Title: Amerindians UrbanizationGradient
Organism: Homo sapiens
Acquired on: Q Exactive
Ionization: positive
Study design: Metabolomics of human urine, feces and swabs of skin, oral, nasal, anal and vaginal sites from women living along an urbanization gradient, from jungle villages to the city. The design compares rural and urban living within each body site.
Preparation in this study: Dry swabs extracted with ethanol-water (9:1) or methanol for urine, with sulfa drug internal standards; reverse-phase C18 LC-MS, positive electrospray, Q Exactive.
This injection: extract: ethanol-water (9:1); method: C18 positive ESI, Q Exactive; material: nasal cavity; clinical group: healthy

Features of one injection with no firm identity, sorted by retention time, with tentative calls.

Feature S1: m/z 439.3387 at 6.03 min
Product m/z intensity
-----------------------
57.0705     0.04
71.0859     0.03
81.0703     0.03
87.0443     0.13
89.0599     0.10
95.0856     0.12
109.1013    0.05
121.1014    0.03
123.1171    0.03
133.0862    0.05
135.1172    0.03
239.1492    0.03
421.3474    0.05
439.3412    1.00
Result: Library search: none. No formula scored well. Low-mass fragments fit 135.1172 C10H15+, 133.0862 C6H13O3+, 123.1171 C9H15+, 109.1013 C8H13+, 95.0856 C7H11+, 89.0599 C4H9O2+, 87.0443 C4H7O2+, 81.0703 C6H9+, 71.0859 C5H11+, 57.0705 C4H9+.

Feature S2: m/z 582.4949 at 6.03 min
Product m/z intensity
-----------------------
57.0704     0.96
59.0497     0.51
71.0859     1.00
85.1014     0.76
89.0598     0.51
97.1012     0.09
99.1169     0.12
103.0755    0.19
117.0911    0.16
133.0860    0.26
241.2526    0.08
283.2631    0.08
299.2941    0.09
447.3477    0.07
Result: Ion C31H68NO8+, likely [M+NH4]+ of C31H64O8; structure open.
Ranked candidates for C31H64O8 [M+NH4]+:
- CCCCCCCCCCCCOCC(C)OCC(C)OCC(C)OCC(C)OCC(C)OCCOCCO (0.09)
- CCCCCCCCCCCCCOCC(C)OCC(C)OCC(C)OCC(C)OCCOCCOCCO (0.04)
- not listed (0.87)
Assigned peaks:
- 299.2941 = C19H39O2+
- 283.2631 = C18H35O2+
- 241.2526 = C16H33O+
- 117.0911 = C6H13O2+
- 103.0755 = C5H11O2+
- 99.1169 = C7H15+
- 97.1012 = C7H13+
- 85.1014 = C6H13+
- 71.0859 = C5H11+
- 59.0497 = C3H7O+
- 57.0704 = C4H9+

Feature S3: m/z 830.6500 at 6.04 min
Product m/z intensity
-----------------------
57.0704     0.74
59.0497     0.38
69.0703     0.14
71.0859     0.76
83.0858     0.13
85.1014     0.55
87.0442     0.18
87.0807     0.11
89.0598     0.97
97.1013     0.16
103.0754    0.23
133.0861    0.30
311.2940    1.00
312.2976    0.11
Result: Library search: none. No formula scored well. Low-mass fragments fit 133.0861 C6H13O3+, 103.0754 C5H11O2+, 97.1013 C7H13+, 89.0598 C4H9O2+, 87.0807 C5H11O+, 87.0442 C4H7O2+, 85.1014 C6H13+, 83.0858 C6H11+, 71.0859 C5H11+, 69.0703 C5H9+, 59.0497 C3H7O+, 57.0704 C4H9+.

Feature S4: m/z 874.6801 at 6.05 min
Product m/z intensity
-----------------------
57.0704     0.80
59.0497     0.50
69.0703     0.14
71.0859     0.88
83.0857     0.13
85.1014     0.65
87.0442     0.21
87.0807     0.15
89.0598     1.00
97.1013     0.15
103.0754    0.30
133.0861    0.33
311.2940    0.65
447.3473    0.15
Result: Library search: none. No formula scored well. Low-mass fragments fit 133.0861 C6H13O3+, 103.0754 C5H11O2+, 97.1013 C7H13+, 89.0598 C4H9O2+, 87.0807 C5H11O+, 87.0442 C4H7O2+, 85.1014 C6H13+, 83.0857 C6H11+, 71.0859 C5H11+, 69.0703 C5H9+, 59.0497 C3H7O+, 57.0704 C4H9+.

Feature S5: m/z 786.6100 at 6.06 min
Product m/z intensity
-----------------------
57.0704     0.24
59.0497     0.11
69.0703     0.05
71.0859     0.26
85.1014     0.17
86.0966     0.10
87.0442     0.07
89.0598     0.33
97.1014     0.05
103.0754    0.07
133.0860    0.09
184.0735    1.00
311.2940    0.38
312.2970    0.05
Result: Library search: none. No formula scored well. Low-mass fragments fit 133.0860 C6H13O3+, 103.0754 C5H11O2+, 89.0598 C4H9O2+, 87.0442 C4H7O2+, 86.0966 C5H12N+, 85.1014 C6H13+, 71.0859 C5H11+, 59.0497 C3H7O+, 57.0704 C4H9+.

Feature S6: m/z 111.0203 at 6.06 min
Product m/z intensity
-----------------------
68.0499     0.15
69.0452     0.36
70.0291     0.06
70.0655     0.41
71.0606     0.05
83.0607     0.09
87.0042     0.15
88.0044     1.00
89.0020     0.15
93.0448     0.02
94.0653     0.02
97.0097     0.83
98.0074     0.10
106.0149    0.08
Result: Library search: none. No formula scored well.

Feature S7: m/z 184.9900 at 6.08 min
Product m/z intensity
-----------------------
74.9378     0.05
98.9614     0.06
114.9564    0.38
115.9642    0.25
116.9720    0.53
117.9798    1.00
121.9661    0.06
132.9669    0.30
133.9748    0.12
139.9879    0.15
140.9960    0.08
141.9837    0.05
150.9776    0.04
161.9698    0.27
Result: Reads as inorganic or metal-containing ion.

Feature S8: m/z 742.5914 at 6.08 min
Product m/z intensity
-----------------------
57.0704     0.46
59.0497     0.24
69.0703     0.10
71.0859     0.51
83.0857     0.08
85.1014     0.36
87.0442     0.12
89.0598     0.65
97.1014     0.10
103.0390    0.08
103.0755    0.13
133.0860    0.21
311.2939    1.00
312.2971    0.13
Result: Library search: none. No formula scored well. Low-mass fragments fit 133.0860 C6H13O3+, 103.0755 C5H11O2+, 103.0390 C4H7O3+, 97.1014 C7H13+, 89.0598 C4H9O2+, 87.0442 C4H7O2+, 85.1014 C6H13+, 83.0857 C6H11+, 71.0859 C5H11+, 69.0703 C5H9+, 59.0497 C3H7O+, 57.0704 C4H9+.

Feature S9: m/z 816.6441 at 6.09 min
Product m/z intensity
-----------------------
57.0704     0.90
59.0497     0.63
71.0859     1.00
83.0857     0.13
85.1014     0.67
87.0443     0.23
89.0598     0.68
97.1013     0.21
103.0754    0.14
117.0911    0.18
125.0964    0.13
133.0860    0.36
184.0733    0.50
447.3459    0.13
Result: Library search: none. No formula scored well. Low-mass fragments fit 117.0911 C6H13O2+, 103.0754 C5H11O2+, 97.1013 C7H13+, 89.0598 C4H9O2+, 87.0443 C4H7O2+, 85.1014 C6H13+, 83.0857 C6H11+, 71.0859 C5H11+, 59.0497 C3H7O+, 57.0704 C4H9+.

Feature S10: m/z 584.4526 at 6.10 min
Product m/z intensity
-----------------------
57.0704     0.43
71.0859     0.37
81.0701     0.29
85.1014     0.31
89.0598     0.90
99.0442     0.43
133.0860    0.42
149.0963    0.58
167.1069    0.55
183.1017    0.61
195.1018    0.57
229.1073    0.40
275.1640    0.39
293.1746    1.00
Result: Ion C33H62NO7+, likely [M+NH4]+ of C33H58O7; structure open. This scan alone may not settle the call.
Assigned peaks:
- 293.1746 = C17H25O4+
- 275.1640 = C17H23O3+
- 229.1073 = C11H17O5+
- 195.1018 = C11H15O3+
- 183.1017 = C10H15O3+
- 167.1069 = C10H15O2+
- 149.0963 = C10H13O+
- 99.0442 = C5H7O2+
- 85.1014 = C6H13+
- 81.0701 = C6H9+
- 71.0859 = C5H11+
- 57.0704 = C4H9+

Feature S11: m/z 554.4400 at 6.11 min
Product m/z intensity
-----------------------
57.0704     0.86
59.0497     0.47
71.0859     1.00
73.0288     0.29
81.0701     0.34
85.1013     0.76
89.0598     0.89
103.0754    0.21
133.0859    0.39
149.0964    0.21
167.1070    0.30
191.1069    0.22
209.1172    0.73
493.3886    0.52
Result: Tentative composition C32H60NO6+. Another ion of the same compound would help confirm this.
Assigned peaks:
- 493.3886 = C30H53O5+ (loss of C2H7NO)
- 209.1172 = C12H17O3+
- 191.1069 = C12H15O2+
- 167.1070 = C10H15O2+
- 149.0964 = C10H13O+
- 103.0754 = C5H11O2+
- 85.1013 = C6H13+
- 81.0701 = C6H9+
- 73.0288 = C3H5O2+
- 71.0859 = C5H11+
- 59.0497 = C3H7O+
- 57.0704 = C4H9+

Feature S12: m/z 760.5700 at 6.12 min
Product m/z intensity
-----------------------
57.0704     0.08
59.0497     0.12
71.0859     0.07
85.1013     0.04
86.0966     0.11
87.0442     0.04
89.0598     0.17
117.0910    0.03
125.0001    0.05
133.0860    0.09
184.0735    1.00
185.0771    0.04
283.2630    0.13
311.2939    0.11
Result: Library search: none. No formula scored well. Low-mass fragments fit 133.0860 C6H13O3+, 89.0598 C4H9O2+, 86.0966 C5H12N+, 71.0859 C5H11+, 59.0497 C3H7O+, 57.0704 C4H9+.

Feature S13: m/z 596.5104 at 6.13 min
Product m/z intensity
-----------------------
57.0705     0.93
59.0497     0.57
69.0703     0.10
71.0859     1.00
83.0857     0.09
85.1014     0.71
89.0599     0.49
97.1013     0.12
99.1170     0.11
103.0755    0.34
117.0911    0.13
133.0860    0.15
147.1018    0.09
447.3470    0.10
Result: Tentatively CCCCCCCCCCCCCOCC(C)OCC(C)OCC(C)OCC(C)OCC(C)OCCOCCO or a related isomer (C32H66O8, [M+NH4]+).
Ranked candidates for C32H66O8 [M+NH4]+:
- CCCCCCCCCCCCCOCC(C)OCC(C)OCC(C)OCC(C)OCC(C)OCCOCCO (0.25)
- CCCCCCCCCCCCCCOCC(C)OCC(C)OCC(C)OCC(C)OCCOCCOCCO (0.03)
- not listed (0.72)
Assigned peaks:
- 147.1018 = C7H15O3+
- 117.0911 = C6H13O2+
- 103.0755 = C5H11O2+
- 99.1170 = C7H15+
- 97.1013 = C7H13+
- 85.1014 = C6H13+
- 83.0857 = C6H11+
- 71.0859 = C5H11+
- 69.0703 = C5H9+
- 59.0497 = C3H7O+
- 57.0705 = C4H9+

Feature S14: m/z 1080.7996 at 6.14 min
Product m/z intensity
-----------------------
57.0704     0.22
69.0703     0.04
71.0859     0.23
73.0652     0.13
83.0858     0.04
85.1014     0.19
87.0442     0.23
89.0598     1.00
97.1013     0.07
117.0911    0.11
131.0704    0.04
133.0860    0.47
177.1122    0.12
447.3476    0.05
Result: Ion C54H114NO19+, likely [M+NH4]+ of C54H110O19; structure open.
Ranked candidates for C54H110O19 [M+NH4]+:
- CCCCCCCCCCCCCCCCCCOCCOCCOCCOCCOCCOCCOCCOCCOCCOCCOCCOCCOCCOCCOCCOCCOCCOCCO (0.48)
- not listed (0.52)
Assigned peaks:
- 447.3476 = C28H47O4+
- 177.1122 = C8H17O4+
- 133.0860 = C6H13O3+
- 117.0911 = C6H13O2+
- 97.1013 = C7H13+
- 89.0598 = C4H9O2+
- 87.0442 = C4H7O2+
- 85.1014 = C6H13+
- 83.0858 = C6H11+
- 73.0652 = C4H9O+
- 71.0859 = C5H11+
- 57.0704 = C4H9+

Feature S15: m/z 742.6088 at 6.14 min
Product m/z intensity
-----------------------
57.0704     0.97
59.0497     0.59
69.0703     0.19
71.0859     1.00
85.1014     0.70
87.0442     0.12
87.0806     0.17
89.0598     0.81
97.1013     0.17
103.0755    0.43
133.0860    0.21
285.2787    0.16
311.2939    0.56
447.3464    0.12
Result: Tentatively CCCCCCCCCCCCCOCC(C)OCC(C)OCC(C)OCC(C)OCC(C)OCC(C)OCCOCCOCCOCCO or a related isomer (C39H80O11, [M+NH4]+).
Ranked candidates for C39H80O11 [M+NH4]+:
- CCCCCCCCCCCCCOCC(C)OCC(C)OCC(C)OCC(C)OCC(C)OCC(C)OCCOCCOCCOCCO (0.23)
- CCCCCCCCCCCCCCCOCC(C)OCC(C)OCC(C)OCC(C)OCCOCCOCCOCCOCCOCCO (0.07)
- CCCCCCCCCCCCCCOCC(C)OCC(C)OCC(C)OCC(C)OCC(C)OCCOCCOCCOCCOCCO (0.04)
- not listed (0.66)
Assigned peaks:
- 311.2939 = C20H39O2+
- 285.2787 = C18H37O2+
- 103.0755 = C5H11O2+
- 97.1013 = C7H13+
- 87.0806 = C5H11O+
- 87.0442 = C4H7O2+
- 85.1014 = C6H13+
- 71.0859 = C5H11+
- 69.0703 = C5H9+
- 59.0497 = C3H7O+
- 57.0704 = C4H9+
